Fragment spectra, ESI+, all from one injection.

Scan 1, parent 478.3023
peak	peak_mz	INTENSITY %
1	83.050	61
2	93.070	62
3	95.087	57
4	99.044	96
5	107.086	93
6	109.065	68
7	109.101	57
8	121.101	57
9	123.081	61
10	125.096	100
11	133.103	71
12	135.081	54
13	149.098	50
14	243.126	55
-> Best ion formula, uncertain: C23H44NO9+. Elutes at 245 s.
Peak assignments: 243.126 = C15H17NO2+•; 121.101 = C9H13+; 109.101 = C8H13+; 109.065 = C7H9O+; 107.086 = C8H11+; 99.044 = C5H7O2+; 93.070 = C7H9+; 83.050 = C5H7O+

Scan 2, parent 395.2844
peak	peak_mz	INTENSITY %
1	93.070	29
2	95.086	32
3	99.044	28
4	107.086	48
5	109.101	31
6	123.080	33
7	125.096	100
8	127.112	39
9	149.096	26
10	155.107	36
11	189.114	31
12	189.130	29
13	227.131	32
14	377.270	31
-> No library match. No confident formula. Small ions: 127.112 C8H15O+, 109.101 C8H13+, 107.086 C8H11+, 99.044 C5H7O2+, 95.086 C7H11+, 93.070 C7H9+. Elutes at 246 s.

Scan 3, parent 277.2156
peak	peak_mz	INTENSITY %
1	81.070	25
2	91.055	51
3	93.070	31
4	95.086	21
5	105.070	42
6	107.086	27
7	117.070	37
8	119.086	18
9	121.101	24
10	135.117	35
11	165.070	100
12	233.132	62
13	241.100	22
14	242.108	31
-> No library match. No confident formula. Small ions: 135.117 C10H15+, 121.101 C9H13+, 119.086 C9H11+, 117.070 C9H9+, 107.086 C8H11+, 105.070 C8H9+, 95.086 C7H11+, 93.070 C7H9+, 91.055 C7H7+, 81.070 C6H9+. Often a marker: 91.055 (benzyl or tropylium); isomers are possible. Elutes at 247 s.

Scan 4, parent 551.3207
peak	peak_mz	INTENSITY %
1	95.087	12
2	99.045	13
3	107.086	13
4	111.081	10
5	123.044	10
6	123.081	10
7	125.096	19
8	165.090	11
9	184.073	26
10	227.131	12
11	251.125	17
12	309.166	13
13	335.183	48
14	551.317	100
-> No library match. No confident formula. Small ions: 111.081 C7H11O+, 107.086 C8H11+. Elutes at 248 s.

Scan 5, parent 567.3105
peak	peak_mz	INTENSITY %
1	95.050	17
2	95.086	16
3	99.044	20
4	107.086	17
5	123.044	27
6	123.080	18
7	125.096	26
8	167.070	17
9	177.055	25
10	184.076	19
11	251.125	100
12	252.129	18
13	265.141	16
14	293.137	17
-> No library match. No confident formula. Small ions: 107.086 C8H11+, 99.044 C5H7O2+, 95.086 C7H11+, 95.050 C6H7O+. Elutes at 249 s.

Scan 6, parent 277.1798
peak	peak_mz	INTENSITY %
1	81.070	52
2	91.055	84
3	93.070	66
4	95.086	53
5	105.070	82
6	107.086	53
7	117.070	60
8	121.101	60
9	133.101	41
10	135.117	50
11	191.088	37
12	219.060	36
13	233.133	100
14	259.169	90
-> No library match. No confident formula. Mass differences fit H2O to 259.169. Small ions: 135.117 C10H15+, 133.101 C10H13+, 121.101 C9H13+, 117.070 C9H9+, 107.086 C8H11+, 105.070 C8H9+, 95.086 C7H11+, 93.070 C7H9+, 91.055 C7H7+, 81.070 C6H9+. Often a marker: 91.055 (benzyl or tropylium); isomers are possible. Elutes at 252 s.

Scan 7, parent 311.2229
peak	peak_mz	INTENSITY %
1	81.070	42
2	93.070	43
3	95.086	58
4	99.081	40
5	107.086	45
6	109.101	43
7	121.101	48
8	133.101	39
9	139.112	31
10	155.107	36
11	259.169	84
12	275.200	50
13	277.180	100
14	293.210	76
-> Best ion formula, uncertain: C18H31O4+. Elutes at 254 s.
Peak assignments: 293.210 = C18H29O3+ (loss of H2O); 277.180 = C17H25O3+ (loss of CH6O); 275.200 = C18H27O2+ (loss of 2 H2O); 259.169 = C17H23O2+ (loss of CH8O2); 155.107 = C9H15O2+; 139.112 = C9H15O+; 133.101 = C10H13+; 121.101 = C9H13+; 109.101 = C8H13+; 107.086 = C8H11+; 99.081 = C6H11O+; 95.086 = C7H11+; 93.070 = C7H9+; 81.070 = C6H9+

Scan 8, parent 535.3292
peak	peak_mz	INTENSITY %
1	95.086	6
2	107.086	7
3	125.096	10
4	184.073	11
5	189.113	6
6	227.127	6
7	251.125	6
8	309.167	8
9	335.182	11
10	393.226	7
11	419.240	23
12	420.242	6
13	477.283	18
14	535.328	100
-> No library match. No confident formula. Small ions: 107.086 C8H11+, 95.086 C7H11+. Elutes at 254 s.

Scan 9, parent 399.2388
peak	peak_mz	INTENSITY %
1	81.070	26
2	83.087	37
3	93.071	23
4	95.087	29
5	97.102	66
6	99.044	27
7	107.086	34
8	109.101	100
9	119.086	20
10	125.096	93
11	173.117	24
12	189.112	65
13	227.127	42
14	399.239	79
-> Likely formula C21H34O7 ([M+H]+, ion C21H35O7+). Elutes at 254 s.
Peak assignments: 399.239 = C21H35O7+ precursor; 227.127 = C12H19O4+; 189.112 = C9H17O4+; 173.117 = C9H17O3+; 119.086 = C9H11+; 109.101 = C8H13+; 107.086 = C8H11+; 99.044 = C5H7O2+; 97.102 = C7H13+; 81.070 = C6H9+

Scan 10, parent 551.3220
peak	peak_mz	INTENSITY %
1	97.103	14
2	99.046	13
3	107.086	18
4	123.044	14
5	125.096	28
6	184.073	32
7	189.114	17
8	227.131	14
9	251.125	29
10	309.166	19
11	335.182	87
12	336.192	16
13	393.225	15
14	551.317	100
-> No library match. No confident formula. Small ions: 107.086 C8H11+. Elutes at 255 s.

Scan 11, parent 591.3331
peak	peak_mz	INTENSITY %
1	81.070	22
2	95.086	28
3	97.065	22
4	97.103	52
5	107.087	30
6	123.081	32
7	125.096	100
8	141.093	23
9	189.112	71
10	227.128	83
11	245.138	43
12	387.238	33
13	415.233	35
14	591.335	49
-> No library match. No confident formula. Small ions: 97.065 C6H9O+, 95.086 C7H11+, 81.070 C6H9+. Elutes at 255 s.

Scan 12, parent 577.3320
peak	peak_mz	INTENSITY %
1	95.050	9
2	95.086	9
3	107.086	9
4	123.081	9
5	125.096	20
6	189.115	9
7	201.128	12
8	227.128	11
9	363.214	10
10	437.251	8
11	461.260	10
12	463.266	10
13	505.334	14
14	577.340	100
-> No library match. No confident formula. Small ions: 107.086 C8H11+, 95.086 C7H11+. Elutes at 256 s.

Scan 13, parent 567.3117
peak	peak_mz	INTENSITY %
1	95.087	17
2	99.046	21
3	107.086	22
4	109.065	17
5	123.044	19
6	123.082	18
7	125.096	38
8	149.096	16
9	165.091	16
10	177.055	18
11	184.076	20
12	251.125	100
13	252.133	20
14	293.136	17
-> Best ion formula, uncertain: C28H48NaO10+. This spectrum alone may not be enough to confirm it. Elutes at 257 s.
Peak assignments: 293.136 = C14H22NaO5+; 251.125 = C12H20NaO4+; 177.055 = C10H9O3+; 165.091 = C10H13O2+; 149.096 = C10H13O+; 123.044 = C7H7O2+; 109.065 = C7H9O+; 107.086 = C8H11+

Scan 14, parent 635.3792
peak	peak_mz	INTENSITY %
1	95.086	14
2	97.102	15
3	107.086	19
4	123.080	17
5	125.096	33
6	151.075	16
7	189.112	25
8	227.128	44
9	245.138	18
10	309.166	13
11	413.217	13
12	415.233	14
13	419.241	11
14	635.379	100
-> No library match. Ranked ion formulas (unconfirmed): C35H55O10+ (score 0.72, explains 95%). Under C35H55O10+: fragments: 419.241 C24H35O6+, 415.233 C21H35O8+, 413.217 C21H33O8+, 245.138 C12H21O5+, 227.128 C12H19O4+, 189.112 C9H17O4+, 151.075 C9H11O2+, 107.086 C8H11+, 97.102 C7H13+, 95.086 C7H11+. Elutes at 257 s.

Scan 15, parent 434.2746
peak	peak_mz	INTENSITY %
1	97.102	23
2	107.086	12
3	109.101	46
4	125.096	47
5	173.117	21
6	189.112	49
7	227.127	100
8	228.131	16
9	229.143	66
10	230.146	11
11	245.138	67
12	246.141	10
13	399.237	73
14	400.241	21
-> Likely formula C21H36O8 ([M+NH4]+, ion C21H40NO8+). Elutes at 259 s.
Peak assignments: 399.237 = C21H35O7+ (loss of H2O + NH3); 245.138 = C12H21O5+; 229.143 = C12H21O4+; 227.127 = C12H19O4+; 189.112 = C9H17O4+; 173.117 = C9H17O3+; 109.101 = C8H13+; 107.086 = C8H11+; 97.102 = C7H13+

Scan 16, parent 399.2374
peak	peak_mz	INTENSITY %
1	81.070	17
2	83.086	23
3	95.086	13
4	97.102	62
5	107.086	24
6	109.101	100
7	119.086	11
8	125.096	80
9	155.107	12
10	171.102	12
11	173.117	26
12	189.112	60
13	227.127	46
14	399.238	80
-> Likely formula C21H34O7 ([M+H]+, ion C21H35O7+). Elutes at 260 s.
Peak assignments: 399.238 = C21H35O7+ precursor; 227.127 = C12H19O4+; 189.112 = C9H17O4+; 173.117 = C9H17O3+; 171.102 = C9H15O3+; 155.107 = C9H15O2+; 119.086 = C9H11+; 109.101 = C8H13+; 107.086 = C8H11+; 97.102 = C7H13+; 95.086 = C7H11+; 83.086 = C6H11+; 81.070 = C6H9+

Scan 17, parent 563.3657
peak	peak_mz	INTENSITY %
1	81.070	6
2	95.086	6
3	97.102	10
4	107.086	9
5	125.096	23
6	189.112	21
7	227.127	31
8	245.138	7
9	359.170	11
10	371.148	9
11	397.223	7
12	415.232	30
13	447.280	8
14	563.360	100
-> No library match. No confident formula. Small ions: 107.086 C8H11+, 97.102 C7H13+, 95.086 C7H11+, 81.070 C6H9+. Elutes at 260 s.

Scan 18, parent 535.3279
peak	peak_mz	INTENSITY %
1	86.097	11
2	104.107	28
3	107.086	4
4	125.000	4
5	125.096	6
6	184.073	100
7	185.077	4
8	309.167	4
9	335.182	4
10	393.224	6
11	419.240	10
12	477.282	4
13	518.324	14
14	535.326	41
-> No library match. No confident formula. Small ions: 104.107 C5H14NO+, 86.097 C5H12N+. Often a marker: 104.107 (choline); isomers are possible. Elutes at 260 s.

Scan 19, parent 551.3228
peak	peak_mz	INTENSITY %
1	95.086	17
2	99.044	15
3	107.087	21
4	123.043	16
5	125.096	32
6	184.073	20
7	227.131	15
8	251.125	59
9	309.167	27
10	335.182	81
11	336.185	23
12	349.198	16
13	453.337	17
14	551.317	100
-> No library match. No confident formula. Small ions: 99.044 C5H7O2+, 95.086 C7H11+. Elutes at 261 s.

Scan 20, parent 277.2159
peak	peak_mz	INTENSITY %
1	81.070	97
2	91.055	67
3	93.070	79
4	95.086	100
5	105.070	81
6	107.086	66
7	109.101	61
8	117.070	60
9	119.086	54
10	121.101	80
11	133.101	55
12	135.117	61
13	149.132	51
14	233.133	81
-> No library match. Ranked ion formulas (unconfirmed): C18H29O2+ (score 0.90, explains 78%). Under C18H29O2+: assigned ions: 149.132 C11H17+, 135.117 C10H15+, 133.101 C10H13+, 121.101 C9H13+, 119.086 C9H11+, 117.070 C9H9+, 109.101 C8H13+, 107.086 C8H11+, 105.070 C8H9+, 95.086 C7H11+, 93.070 C7H9+, 91.055 C7H7+, 81.070 C6H9+. Elutes at 265 s.

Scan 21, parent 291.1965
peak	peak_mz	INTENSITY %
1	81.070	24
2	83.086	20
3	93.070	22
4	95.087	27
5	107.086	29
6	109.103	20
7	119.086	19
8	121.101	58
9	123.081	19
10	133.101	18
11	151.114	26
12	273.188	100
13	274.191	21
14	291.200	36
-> Best ion formula, uncertain: C18H27O3+. A better scan would help confirm this. Elutes at 265 s.
Peak assignments: 133.101 = C10H13+; 121.101 = C9H13+; 119.086 = C9H11+; 107.086 = C8H11+; 93.070 = C7H9+; 83.086 = C6H11+; 81.070 = C6H9+

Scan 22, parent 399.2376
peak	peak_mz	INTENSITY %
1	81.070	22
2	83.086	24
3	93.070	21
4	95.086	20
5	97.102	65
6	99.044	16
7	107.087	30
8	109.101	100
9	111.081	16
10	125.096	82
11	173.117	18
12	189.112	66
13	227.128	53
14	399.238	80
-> Likely formula C21H34O7 ([M+H]+, ion C21H35O7+). Elutes at 266 s.
Peak assignments: 399.238 = C21H35O7+ precursor; 227.128 = C12H19O4+; 189.112 = C9H17O4+; 173.117 = C9H17O3+; 111.081 = C7H11O+; 109.101 = C8H13+; 99.044 = C5H7O2+; 97.102 = C7H13+; 95.086 = C7H11+; 93.070 = C7H9+; 83.086 = C6H11+; 81.070 = C6H9+

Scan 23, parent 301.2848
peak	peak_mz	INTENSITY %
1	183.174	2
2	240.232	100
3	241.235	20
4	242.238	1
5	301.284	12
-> [M+H]+ of C17H36N2O2; probably lauramidopropyl dimethylamine oxide, CCCCCCCCCCCC(=O)NCCC[N+](C)(C)[O-] or a near isomer. Class: Fatty Acyls. Elutes at 266 s.
Possible structures for C17H36N2O2 [M+H]+ (probability): 76% lauramidopropyl dimethylamine oxide, CCCCCCCCCCCC(=O)NCCC[N+](C)(C)[O-]; 24% none of these
Peak assignments: 301.284 = C17H37N2O2+ precursor; 240.232 = C15H30NO+ (loss of C2H7NO)

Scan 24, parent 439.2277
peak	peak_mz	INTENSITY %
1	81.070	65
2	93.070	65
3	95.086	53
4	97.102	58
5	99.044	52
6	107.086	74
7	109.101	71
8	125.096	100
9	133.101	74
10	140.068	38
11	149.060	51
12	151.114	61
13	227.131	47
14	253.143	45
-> Best ion formula, uncertain: C21H36NaO8+. A better scan would help confirm this. Elutes at 266 s.
Peak assignments: 253.143 = C14H21O4+; 149.060 = C9H9O2+; 133.101 = C10H13+; 109.101 = C8H13+; 107.086 = C8H11+; 99.044 = C5H7O2+; 97.102 = C7H13+; 95.086 = C7H11+; 93.070 = C7H9+; 81.070 = C6H9+

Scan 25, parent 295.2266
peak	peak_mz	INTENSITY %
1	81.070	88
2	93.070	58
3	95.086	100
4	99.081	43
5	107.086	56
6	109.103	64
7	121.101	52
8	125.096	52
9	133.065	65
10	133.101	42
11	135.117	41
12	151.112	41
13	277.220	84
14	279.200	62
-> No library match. No confident formula. Small ions: 135.117 C10H15+, 133.101 C10H13+, 121.101 C9H13+, 107.086 C8H11+, 99.081 C6H11O+, 95.086 C7H11+, 93.070 C7H9+, 81.070 C6H9+. Elutes at 268 s.

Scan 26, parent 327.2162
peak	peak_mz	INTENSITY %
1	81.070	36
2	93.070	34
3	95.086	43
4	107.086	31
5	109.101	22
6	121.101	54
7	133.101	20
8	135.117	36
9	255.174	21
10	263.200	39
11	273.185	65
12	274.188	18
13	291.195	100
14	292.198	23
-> Likely formula C18H30O5 ([M+H]+, ion C18H31O5+). Elutes at 268 s.
Peak assignments: 291.195 = C18H27O3+ (loss of 2 H2O); 273.185 = C18H25O2+ (loss of 3 H2O); 263.200 = C17H27O2+ (loss of CH2O2 + H2O); 255.174 = C18H23O+ (loss of H8O4); 135.117 = C10H15+; 133.101 = C10H13+; 121.101 = C9H13+; 109.101 = C8H13+; 107.086 = C8H11+; 95.086 = C7H11+; 93.070 = C7H9+; 81.070 = C6H9+

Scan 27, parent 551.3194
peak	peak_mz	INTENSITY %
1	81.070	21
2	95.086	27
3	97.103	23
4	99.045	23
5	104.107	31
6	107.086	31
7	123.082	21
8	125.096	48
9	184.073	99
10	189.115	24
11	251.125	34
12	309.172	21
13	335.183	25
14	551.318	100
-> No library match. No confident formula. Small ions: 107.086 C8H11+, 104.107 C5H14NO+, 99.045 C5H7O2+, 95.086 C7H11+, 81.070 C6H9+. Often a marker: 104.107 (choline); isomers are possible. Elutes at 269 s.

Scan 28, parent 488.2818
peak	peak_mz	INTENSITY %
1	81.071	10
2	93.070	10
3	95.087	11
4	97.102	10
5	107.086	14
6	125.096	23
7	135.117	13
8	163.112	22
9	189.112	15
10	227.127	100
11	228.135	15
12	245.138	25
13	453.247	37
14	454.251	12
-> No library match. No confident formula. Small ions: 135.117 C10H15+, 107.086 C8H11+, 97.102 C7H13+, 93.070 C7H9+. Elutes at 269 s.

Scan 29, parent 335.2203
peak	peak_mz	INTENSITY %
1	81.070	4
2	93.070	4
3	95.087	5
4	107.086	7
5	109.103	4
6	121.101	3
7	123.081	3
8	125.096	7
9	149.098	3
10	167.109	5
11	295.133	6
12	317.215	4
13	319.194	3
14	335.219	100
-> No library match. No confident formula. Small ions: 121.101 C9H13+, 107.086 C8H11+, 93.070 C7H9+, 81.070 C6H9+. Elutes at 270 s.

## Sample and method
Source given for the study: environmental samples
Acquired on: Q Exactive
Run details: extract: 50% ethanol swab; setting: roommates apartment; material: surface swab
Project: MS Human Habitat Group 4
